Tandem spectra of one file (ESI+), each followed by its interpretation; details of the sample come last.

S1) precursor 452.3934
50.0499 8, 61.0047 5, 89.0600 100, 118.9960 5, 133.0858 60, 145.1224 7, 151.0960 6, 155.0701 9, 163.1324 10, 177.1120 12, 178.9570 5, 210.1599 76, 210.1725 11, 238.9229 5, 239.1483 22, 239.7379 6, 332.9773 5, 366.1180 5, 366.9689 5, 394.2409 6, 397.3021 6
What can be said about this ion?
C24H54NO6+; most likely C24H50O6 as [M+NH4]+. No structure assigned. Likely class: Organooxygen compounds. It comes off at 9.8 min. Collision energy 30.
Annotated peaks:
m/z 145.1224 C8H17O2+
m/z 151.0960 C6H15O4+
m/z 155.0701 C8H11O3+
m/z 163.1324 C8H19O3+
m/z 239.1483 C10H23O6+
Ranked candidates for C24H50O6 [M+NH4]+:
39% CCCCCCCCCCCCCCOCCOCCOCCOCCOCCO
11% CCCCCCCCCCOCCOCCOCCOCCOCCOCCCC
50% none of these

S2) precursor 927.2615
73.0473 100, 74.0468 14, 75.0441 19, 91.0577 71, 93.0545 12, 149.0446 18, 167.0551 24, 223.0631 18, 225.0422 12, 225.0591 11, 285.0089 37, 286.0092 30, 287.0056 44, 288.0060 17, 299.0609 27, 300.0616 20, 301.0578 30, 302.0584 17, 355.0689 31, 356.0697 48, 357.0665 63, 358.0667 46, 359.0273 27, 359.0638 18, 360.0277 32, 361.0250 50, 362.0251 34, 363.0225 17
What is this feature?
By mass alone: 149.0446 C5H9O5+, 93.0545 C3H9O3+, 75.0441 C3H7O2+. No formula scored well. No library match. It comes off at 9.8 min. Collision energy 30.

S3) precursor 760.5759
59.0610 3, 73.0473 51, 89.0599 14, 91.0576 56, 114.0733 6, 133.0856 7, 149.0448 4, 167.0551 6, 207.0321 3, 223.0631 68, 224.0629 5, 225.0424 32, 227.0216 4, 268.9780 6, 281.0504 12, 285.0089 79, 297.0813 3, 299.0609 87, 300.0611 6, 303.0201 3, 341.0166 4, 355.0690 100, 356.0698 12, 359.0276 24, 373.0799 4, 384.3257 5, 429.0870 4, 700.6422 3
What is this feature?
By mass alone: 133.0856 C6H13O3+, 89.0599 C4H9O2+. No formula scored well. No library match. The spectrum may be mixed. It comes off at 9.8 min. Collision energy 30.

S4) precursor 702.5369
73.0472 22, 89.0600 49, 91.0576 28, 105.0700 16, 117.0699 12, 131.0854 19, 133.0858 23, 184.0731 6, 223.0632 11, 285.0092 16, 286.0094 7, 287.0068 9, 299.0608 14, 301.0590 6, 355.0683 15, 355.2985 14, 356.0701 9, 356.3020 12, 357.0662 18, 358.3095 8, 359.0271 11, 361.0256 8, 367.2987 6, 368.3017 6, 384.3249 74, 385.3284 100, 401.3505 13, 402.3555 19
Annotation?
By mass alone: 133.0858 C6H13O3+, 131.0854 C10H11+, 117.0699 C9H9+, 105.0700 C8H9+, 89.0600 C4H9O2+. Possible markers: 133.0858 (polyethylene glycol unit), 89.0600 (polyethylene glycol unit). No formula scored well. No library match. The spectrum may be mixed. It comes off at 9.8 min. Collision energy 30.

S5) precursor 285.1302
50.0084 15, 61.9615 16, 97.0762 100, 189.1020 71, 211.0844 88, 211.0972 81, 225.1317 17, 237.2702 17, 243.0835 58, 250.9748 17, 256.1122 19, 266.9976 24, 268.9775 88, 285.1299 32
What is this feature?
Neutral losses: C3H6 to 243.0835. No formula scored well. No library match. It comes off at 9.8 min. Collision energy 30.

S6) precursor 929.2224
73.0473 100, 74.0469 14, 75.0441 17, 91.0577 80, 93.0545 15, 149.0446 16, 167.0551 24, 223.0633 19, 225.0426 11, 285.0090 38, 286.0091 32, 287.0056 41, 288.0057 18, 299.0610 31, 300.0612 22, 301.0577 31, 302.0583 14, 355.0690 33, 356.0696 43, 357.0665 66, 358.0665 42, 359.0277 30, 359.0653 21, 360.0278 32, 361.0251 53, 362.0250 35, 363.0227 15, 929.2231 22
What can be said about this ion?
By mass alone: 149.0446 C5H9O5+, 93.0545 C3H9O3+, 75.0441 C3H7O2+. No formula scored well. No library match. The spectrum may be mixed. It comes off at 9.9 min. Collision energy 30.

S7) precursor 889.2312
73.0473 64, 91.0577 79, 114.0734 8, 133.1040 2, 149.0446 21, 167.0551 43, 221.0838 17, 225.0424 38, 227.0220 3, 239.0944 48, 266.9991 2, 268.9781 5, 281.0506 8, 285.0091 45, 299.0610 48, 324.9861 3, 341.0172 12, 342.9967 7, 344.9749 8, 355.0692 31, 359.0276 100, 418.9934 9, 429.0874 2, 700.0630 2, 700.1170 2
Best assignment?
Likely siloxane background ion. It comes off at 9.9 min. Collision energy 30.

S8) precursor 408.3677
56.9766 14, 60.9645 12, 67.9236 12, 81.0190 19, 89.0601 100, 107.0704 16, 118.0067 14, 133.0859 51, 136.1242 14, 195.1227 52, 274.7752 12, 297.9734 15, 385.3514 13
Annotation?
Tentatively 2-[2-[2-(2-tetradecoxyethoxy)ethoxy]ethoxy]ethanol, CCCCCCCCCCCCCCOCCOCCOCCOCCO or a related isomer (C22H46O5, [M+NH4]+). Likely class: Organooxygen compounds. It comes off at 9.9 min. Collision energy 30.
Annotated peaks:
m/z 81.0190 CH5O4+
m/z 107.0704 C4H11O3+
m/z 195.1227 C8H19O5+
Ranked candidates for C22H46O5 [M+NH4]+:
36% 2-[2-[2-(2-tetradecoxyethoxy)ethoxy]ethoxy]ethanol, CCCCCCCCCCCCCCOCCOCCOCCOCCO
64% none of these

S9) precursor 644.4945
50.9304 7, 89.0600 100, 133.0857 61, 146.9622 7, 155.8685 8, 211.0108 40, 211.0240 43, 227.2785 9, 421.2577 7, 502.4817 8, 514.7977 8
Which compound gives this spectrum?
Tentatively CCCCCCCCCCCCOCCOCCOCCOCCOCCOCCOCCOCCOCCOCCO or a related isomer (C32H66O11, [M+NH4]+). It comes off at 9.9 min. Collision energy 30.
Annotated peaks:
m/z 89.0600 C4H9O2+
m/z 133.0857 C6H13O3+
Ranked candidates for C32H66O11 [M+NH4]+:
53% CCCCCCCCCCCCOCCOCCOCCOCCOCCOCCOCCOCCOCCOCCO
47% none of these

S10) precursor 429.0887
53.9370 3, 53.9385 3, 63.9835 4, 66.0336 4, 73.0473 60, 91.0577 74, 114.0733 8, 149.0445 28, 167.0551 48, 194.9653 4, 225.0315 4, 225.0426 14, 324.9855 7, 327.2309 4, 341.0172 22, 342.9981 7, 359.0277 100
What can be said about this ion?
Likely siloxane background ion. It comes off at 9.9 min. Collision energy 30.

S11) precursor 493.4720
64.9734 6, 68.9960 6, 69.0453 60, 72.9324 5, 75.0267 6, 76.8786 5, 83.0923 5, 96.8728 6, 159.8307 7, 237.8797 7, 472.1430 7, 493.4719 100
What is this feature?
By mass alone: 69.0453 C3H5N2+. Candidate ion formulas, none certain: C31H61N2O2+ 0.20. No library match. It comes off at 9.9 min. Collision energy 30.

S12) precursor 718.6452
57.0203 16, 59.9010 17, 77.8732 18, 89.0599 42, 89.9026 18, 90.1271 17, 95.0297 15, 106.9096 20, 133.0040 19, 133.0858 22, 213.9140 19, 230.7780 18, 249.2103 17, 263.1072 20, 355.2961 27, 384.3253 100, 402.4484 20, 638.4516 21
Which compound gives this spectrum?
By mass alone: 133.0858 C6H13O3+, 89.0599 C4H9O2+. Possible markers: 133.0858 (polyethylene glycol unit), 89.0599 (polyethylene glycol unit). No formula scored well. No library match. It comes off at 9.9 min. Collision energy 30.

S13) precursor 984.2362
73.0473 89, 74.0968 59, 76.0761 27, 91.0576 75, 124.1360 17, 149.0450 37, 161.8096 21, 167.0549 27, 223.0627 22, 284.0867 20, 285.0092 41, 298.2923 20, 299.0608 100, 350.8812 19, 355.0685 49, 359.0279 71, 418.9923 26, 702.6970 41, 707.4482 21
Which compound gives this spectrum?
Likely siloxane background ion. It comes off at 9.9 min. Collision energy 30.

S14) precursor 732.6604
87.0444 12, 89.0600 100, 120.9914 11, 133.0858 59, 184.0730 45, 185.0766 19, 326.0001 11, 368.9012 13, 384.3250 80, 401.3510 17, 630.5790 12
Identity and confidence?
By mass alone: 133.0858 C6H13O3+, 89.0600 C4H9O2+, 87.0444 C4H7O2+. Possible markers: 133.0858 (polyethylene glycol unit), 89.0600 (polyethylene glycol unit). No formula scored well. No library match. It comes off at 9.9 min. Collision energy 30.

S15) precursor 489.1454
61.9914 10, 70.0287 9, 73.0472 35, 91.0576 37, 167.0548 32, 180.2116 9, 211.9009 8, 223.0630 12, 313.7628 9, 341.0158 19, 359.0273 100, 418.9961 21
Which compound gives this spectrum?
Likely siloxane background ion. It comes off at 9.9 min. Collision energy 30.

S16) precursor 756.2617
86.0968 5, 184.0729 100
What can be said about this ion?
By mass alone: 86.0968 C5H12N+. Candidate ion formulas, none certain: C34H47NO16P+ 0.26; C39H43NNaO13+ 0.19. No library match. The spectrum may be mixed. It comes off at 9.9 min. Collision energy 30.

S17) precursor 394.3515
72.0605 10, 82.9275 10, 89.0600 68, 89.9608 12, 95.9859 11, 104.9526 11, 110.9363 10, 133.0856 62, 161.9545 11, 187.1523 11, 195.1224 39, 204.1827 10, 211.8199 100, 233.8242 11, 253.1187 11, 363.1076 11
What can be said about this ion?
Composition C21H48NO5+; not identified further. This scan alone may not settle the call. Some main peaks are unassigned, so the spectrum may be mixed. It comes off at 9.9 min. Collision energy 30.

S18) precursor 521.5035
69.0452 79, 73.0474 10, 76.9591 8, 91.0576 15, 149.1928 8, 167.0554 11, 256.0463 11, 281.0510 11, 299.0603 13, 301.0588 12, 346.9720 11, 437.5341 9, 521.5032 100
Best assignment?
By mass alone: 69.0452 C3H5N2+. Candidate ion formulas, none certain: C33H65N2O2+ 0.15. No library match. It comes off at 9.9 min. Collision energy 30.

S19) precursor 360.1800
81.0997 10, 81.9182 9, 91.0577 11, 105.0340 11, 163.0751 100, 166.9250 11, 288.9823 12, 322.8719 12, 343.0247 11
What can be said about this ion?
Ion formula probably C20H26NO5+. It comes off at 9.9 min. Collision energy 30.
Annotated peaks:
m/z 105.0340 C7H5O+
m/z 163.0751 C10H11O2+ (C10H15NO3 lost)
Ranked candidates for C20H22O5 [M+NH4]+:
16% Di(propylene glycol) dibenzoate, CC(COCC(C)OC(=O)c1ccccc1)OC(=O)c1ccccc1
84% none of these

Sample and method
Acquired on: Thermo Q Exactive HF-X Orbitrap
Study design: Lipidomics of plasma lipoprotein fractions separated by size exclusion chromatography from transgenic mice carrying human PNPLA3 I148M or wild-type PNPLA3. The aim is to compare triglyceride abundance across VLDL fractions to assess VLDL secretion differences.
Run type: pooled QC
Method: reversed phase C30, polarity switching
Sample: sample source: Plasma VLDL Fraction; sec fraction: QC Pool; material: Blood (plasma)
Project: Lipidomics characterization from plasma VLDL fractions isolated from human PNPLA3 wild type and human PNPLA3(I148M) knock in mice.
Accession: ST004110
